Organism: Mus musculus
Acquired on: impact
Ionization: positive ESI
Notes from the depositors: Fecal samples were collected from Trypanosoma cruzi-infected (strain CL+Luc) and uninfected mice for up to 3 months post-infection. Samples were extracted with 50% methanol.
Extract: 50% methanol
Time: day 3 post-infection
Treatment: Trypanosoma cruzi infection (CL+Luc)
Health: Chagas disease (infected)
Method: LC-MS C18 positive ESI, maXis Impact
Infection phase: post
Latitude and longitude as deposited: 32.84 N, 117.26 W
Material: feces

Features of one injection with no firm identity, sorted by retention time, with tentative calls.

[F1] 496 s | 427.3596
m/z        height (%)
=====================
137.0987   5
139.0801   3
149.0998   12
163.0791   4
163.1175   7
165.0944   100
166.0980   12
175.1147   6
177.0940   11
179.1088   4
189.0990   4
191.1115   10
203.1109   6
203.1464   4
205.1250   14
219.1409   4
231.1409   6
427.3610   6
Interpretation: Ion formula probably C29H47O2+. This scan alone may not settle the call. Much of the strong signal is not assigned to this ion.

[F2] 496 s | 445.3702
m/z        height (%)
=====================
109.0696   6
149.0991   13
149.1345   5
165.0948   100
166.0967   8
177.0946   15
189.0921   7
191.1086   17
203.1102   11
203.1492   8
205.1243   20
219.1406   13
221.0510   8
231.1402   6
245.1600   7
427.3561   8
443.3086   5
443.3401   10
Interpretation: Composition C29H49O3+; not identified further. This scan alone may not settle the call. Much of the strong signal is not assigned to this ion.

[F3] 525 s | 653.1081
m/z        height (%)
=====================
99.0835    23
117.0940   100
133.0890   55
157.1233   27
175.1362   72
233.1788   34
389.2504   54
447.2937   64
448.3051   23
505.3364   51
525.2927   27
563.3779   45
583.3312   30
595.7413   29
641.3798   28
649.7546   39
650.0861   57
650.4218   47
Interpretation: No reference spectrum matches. No confident formula.

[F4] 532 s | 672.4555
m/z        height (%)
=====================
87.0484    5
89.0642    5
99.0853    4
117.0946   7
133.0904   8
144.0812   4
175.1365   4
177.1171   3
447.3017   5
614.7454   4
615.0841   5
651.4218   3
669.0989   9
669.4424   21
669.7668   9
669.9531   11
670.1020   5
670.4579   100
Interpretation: Ion formula probably C32H66NO13+. The call may need more than this one scan. Much of the strong signal is not assigned to this ion.

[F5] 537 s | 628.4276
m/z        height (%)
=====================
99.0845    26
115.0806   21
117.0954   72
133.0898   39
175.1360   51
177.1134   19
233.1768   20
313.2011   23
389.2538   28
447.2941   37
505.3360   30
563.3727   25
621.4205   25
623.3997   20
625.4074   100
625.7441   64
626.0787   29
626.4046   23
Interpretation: Likely siloxane background ion. This scan alone may not settle the call. Estimated probability 0.93.

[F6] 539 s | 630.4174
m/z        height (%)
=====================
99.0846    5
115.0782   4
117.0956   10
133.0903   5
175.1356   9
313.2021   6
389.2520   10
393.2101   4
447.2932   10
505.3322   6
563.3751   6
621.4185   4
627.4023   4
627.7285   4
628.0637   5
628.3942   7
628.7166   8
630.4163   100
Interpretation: Likely siloxane background ion. This scan alone may not settle the call. Estimated probability 0.93.

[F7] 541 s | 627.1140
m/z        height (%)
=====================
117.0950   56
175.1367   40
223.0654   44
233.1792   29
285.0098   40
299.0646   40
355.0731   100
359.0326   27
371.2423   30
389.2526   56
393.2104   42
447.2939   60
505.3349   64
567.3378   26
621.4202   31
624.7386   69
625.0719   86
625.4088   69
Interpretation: Likely siloxane background ion. Estimated probability 0.95.

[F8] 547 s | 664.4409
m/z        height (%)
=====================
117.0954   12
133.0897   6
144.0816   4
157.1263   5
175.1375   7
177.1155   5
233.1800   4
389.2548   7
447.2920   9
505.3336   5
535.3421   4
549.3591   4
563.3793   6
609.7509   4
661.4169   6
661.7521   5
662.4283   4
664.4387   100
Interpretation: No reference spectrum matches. No confident formula.

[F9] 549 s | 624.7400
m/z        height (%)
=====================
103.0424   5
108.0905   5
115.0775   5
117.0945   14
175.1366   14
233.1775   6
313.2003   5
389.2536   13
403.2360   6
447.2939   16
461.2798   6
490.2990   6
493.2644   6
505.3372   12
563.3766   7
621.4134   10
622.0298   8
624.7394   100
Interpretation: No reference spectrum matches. No confident formula.

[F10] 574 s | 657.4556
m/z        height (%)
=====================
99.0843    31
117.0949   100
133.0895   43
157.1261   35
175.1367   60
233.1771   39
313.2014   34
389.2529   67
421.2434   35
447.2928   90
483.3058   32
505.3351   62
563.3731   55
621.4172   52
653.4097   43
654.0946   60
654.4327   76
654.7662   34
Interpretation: Ion formula probably C34H66NaO10+. The call may need more than this one scan. Much of the strong signal is not assigned to this ion.

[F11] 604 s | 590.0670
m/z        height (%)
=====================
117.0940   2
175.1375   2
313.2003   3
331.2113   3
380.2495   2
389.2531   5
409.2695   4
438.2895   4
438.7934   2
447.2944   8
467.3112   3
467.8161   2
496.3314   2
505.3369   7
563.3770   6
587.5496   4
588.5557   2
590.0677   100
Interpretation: Likely inorganic or metal-containing ion. This scan alone may not settle the call. Estimated probability 0.78.

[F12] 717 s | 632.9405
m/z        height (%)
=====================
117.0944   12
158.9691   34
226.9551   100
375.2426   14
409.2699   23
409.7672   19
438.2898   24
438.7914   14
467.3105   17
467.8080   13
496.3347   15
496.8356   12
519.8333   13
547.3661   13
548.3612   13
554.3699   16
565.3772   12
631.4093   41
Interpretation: Likely inorganic or metal-containing ion. This scan alone may not settle the call. Estimated probability 0.53.

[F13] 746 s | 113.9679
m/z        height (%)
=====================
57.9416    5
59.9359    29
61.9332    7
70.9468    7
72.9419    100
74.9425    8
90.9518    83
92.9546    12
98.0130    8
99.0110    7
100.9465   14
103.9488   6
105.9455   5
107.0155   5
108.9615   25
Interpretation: Likely inorganic or metal-containing ion. Estimated probability 0.80.

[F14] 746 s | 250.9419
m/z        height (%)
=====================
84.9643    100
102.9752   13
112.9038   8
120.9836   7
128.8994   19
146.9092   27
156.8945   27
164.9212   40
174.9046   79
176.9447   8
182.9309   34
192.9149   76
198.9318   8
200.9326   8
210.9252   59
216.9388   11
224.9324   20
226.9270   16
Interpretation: Likely inorganic or metal-containing ion. Estimated probability 0.80.

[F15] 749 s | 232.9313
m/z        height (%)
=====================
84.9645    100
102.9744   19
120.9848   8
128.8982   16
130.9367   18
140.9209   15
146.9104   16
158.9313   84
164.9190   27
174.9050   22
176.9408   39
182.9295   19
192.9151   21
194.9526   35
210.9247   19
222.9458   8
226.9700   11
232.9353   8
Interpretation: Likely inorganic or metal-containing ion. Estimated probability 0.80.
